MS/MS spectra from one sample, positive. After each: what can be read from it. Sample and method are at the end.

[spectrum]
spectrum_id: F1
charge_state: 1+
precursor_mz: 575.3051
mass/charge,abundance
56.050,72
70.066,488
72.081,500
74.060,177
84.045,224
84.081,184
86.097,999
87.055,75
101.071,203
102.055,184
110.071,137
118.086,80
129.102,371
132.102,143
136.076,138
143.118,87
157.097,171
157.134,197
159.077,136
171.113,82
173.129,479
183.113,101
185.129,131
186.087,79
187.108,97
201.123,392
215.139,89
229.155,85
Ion C24H43N6O10+, likely [M+H]+ of C24H42N6O10; structure open. This scan alone may not settle the call. Estimated probability 0.80. tR 1.8 min.
Assigned peaks: m/z 229.155 C11H21N2O3+; m/z 215.139 C10H19N2O3+; m/z 201.123 C9H17N2O3+; m/z 187.108 C8H15N2O3+; m/z 186.087 C7H12N3O3+; m/z 185.129 C9H17N2O2+; m/z 183.113 C9H15N2O2+; m/z 173.129 C8H17N2O2+; m/z 171.113 C8H15N2O2+; m/z 159.077 C6H11N2O3+; m/z 157.134 C8H17N2O+; m/z 157.097 C7H13N2O2+; m/z 143.118 C7H15N2O+; m/z 136.076 C8H10NO+; m/z 132.102 C6H14NO2+; m/z 118.086 C5H12NO2+; m/z 110.071 C5H8N3+; m/z 102.055 C4H8NO2+; m/z 101.071 C4H9N2O+; m/z 87.055 C3H7N2O+; m/z 86.097 C5H12N+; m/z 84.081 C5H10N+; m/z 84.045 C4H6NO+; m/z 74.060 C3H8NO+; m/z 72.081 C4H10N+; m/z 70.066 C4H8N+; m/z 56.050 C3H6N+

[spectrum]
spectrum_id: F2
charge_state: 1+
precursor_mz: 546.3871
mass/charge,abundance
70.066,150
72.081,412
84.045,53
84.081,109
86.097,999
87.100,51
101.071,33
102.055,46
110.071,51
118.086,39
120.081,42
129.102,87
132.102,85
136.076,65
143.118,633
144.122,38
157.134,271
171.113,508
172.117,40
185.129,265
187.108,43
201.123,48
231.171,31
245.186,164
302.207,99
Small ions: 157.134 C8H17N2O+, 86.097 C5H12N+, 84.081 C5H10N+, 84.045 C4H6NO+, 72.081 C4H10N+, 70.066 C4H8N+. No formula scored well. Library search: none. tR 1.8 min.

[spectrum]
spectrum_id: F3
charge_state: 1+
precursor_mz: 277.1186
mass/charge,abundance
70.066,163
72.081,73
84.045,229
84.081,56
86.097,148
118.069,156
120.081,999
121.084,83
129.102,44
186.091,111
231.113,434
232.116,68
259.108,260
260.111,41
[M+H]+ of C14H16N2O4; a weak lead is 3-(5-benzyl-3,6-dioxopiperazin-2-yl)propanoic acid, O=C(O)CCC1NC(=O)C(Cc2ccccc2)NC1=O or something close to it. Likely class: Carboxylic acids and derivatives. Estimated probability 0.66. tR 1.8 min.
Assigned peaks: m/z 259.108 C14H15N2O3+ loss of H2O; m/z 231.113 C13H15N2O2+ loss of CH2O2; m/z 186.091 C12H12NO+ loss of C2H5NO3; m/z 86.097 C5H12N+; m/z 84.081 C5H10N+; m/z 84.045 C4H6NO+; m/z 72.081 C4H10N+; m/z 70.066 C4H8N+
Ranked candidates for C14H16N2O4 [M+H]+: 0.66 3-(5-benzyl-3,6-dioxopiperazin-2-yl)propanoic acid, O=C(O)CCC1NC(=O)C(Cc2ccccc2)NC1=O; 0.34 not listed

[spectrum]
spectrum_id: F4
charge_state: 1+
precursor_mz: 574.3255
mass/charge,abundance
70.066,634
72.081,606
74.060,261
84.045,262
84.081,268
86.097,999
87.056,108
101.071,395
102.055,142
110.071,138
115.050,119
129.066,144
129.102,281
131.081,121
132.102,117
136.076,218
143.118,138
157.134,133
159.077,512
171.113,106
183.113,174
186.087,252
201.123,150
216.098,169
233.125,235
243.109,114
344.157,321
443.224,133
Small ions: 159.077 C6H11N2O3+, 157.134 C8H17N2O+, 132.102 C6H14NO2+, 131.081 C5H11N2O2+, 129.066 C5H9N2O2+, 115.050 C4H7N2O2+, 102.055 C4H8NO2+, 101.071 C4H9N2O+, 87.056 C3H7N2O+, 86.097 C5H12N+, 84.081 C5H10N+, 84.045 C4H6NO+, 74.060 C3H8NO+, 72.081 C4H10N+, 70.066 C4H8N+. No formula scored well. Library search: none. tR 1.9 min.

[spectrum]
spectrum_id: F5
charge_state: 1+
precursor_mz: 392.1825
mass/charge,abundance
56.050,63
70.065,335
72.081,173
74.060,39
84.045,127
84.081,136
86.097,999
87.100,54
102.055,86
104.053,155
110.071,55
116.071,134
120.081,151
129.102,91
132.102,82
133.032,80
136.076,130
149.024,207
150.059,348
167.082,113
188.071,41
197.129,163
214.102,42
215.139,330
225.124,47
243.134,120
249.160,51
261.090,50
[M+H]+ of C16H29N3O6S; a weak lead is Glu-Leu-Met, CSCCC(NC(=O)C(CC(C)C)NC(=O)C(N)CCC(=O)O)C(=O)O or something close to it. Likely class: Polypeptides. Estimated probability 0.52. tR 1.9 min.
Assigned peaks: m/z 261.090 C10H17N2O4S+; m/z 249.160 C14H21N2O2+; m/z 243.134 C11H19N2O4+; m/z 225.124 C11H17N2O3+; m/z 215.139 C10H19N2O3+; m/z 214.102 C9H16N3OS+; m/z 197.129 C10H17N2O2+; m/z 188.071 C11H10NO2+; m/z 167.082 C8H11N2O2+; m/z 150.059 C5H12NO2S+; m/z 149.024 C8H5O3+; m/z 136.076 C8H10NO+; m/z 133.032 C5H9O2S+; m/z 132.102 C6H14NO2+; m/z 116.071 C5H10NO2+; m/z 110.071 C5H8N3+; m/z 104.053 C4H10NS+; m/z 102.055 C4H8NO2+; m/z 86.097 C5H12N+; m/z 84.081 C5H10N+; m/z 84.045 C4H6NO+; m/z 72.081 C4H10N+; m/z 70.065 C4H8N+; m/z 56.050 C3H6N+
Ranked candidates for C16H29N3O6S [M+H]+: 0.41 Glu-Leu-Met, CSCCC(NC(=O)C(CC(C)C)NC(=O)C(N)CCC(=O)O)C(=O)O; 0.59 not listed

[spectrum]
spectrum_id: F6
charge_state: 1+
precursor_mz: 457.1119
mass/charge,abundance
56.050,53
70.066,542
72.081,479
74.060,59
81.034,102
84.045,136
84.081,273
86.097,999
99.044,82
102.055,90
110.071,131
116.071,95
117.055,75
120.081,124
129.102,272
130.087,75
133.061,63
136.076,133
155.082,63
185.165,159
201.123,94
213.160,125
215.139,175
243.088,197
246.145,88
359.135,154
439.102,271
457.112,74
[M+H]+ of C17H21N4O9P; best candidate, uncertain: flavin mononucleotide, Cc1cc2nc3c(O)nc(=O)nc-3n(CC(O)C(O)C(O)COP(=O)(O)O)c2cc1C. Likely class: Pteridines and derivatives. Estimated probability 0.60. tR 1.9 min.
Assigned peaks: m/z 457.112 precursor; m/z 439.102 C17H20N4O8P+ loss of H2O; m/z 359.135 C17H19N4O5+ loss of H3PO4; m/z 201.123 C9H17N2O3+; m/z 155.082 C7H11N2O2+; m/z 136.076 C8H10NO+; m/z 133.061 C4H9N2O3+; m/z 130.087 C6H12NO2+; m/z 117.055 C5H9O3+; m/z 116.071 C5H10NO2+; m/z 110.071 C5H8N3+; m/z 102.055 C4H8NO2+; m/z 99.044 C5H7O2+; m/z 86.097 C5H12N+; m/z 84.081 C5H10N+; m/z 84.045 C4H6NO+; m/z 81.034 C5H5O+; m/z 74.060 C3H8NO+; m/z 72.081 C4H10N+; m/z 70.066 C4H8N+; m/z 56.050 C3H6N+
Ranked candidates for C17H21N4O9P [M+H]+: 0.60 flavin mononucleotide, Cc1cc2nc3c(O)nc(=O)nc-3n(CC(O)C(O)C(O)COP(=O)(O)O)c2cc1C; 0.14 Cc1cc2nc3c(=O)[nH]c(=O)nc-3n(CC(O)C(OP(=O)(O)O)C(O)CO)c2cc1C; 0.09 Cc1cc2nc3c(=O)[nH]c(=O)nc-3n(CC(O)C(O)C(CO)OP(=O)(O)O)c2cc1C; 0.06 Cc1ccc2c(nc3c(=O)[nH]c(=O)nc-3n2CC(O)C(O)C(O)COP(=O)(O)O)c1C; 0.05 Cc1cc2nc3c(=O)n(P(=O)(O)O)c(=O)nc-3n(CC(O)C(O)C(O)CO)c2cc1C; 0.06 not listed

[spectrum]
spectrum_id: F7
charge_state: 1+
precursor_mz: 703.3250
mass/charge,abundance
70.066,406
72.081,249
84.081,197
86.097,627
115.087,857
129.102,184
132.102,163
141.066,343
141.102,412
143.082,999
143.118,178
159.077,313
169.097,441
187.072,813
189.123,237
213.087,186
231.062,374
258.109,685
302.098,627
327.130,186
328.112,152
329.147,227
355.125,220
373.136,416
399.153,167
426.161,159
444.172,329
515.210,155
Small ions: 143.118 C7H15N2O+, 143.082 C6H11N2O2+, 141.066 C6H9N2O2+, 115.087 C5H11N2O+, 86.097 C5H12N+, 84.081 C5H10N+, 72.081 C4H10N+, 70.066 C4H8N+. No formula scored well. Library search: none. tR 1.9 min.

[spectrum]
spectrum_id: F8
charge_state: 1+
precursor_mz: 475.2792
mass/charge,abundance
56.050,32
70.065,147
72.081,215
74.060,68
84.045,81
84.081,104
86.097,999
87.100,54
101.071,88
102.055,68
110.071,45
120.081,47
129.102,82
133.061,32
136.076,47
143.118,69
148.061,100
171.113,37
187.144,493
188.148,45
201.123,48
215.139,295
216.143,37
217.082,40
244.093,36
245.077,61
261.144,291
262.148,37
Ion C21H39N4O8+, likely [M+H]+ of C21H38N4O8; structure open. Estimated probability 0.88. tR 1.9 min.
Assigned peaks: m/z 261.144 C11H21N2O5+; m/z 245.077 C9H13N2O6+; m/z 215.139 C10H19N2O3+; m/z 201.123 C9H17N2O3+; m/z 187.144 C9H19N2O2+; m/z 148.061 C5H10NO4+; m/z 143.118 C7H15N2O+; m/z 136.076 C8H10NO+; m/z 110.071 C5H8N3+; m/z 102.055 C4H8NO2+; m/z 101.071 C4H9N2O+; m/z 86.097 C5H12N+; m/z 84.081 C5H10N+; m/z 84.045 C4H6NO+; m/z 74.060 C3H8NO+; m/z 72.081 C4H10N+; m/z 70.065 C4H8N+

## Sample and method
Source: Mus musculus
MS platform: Q Exactive
Sample: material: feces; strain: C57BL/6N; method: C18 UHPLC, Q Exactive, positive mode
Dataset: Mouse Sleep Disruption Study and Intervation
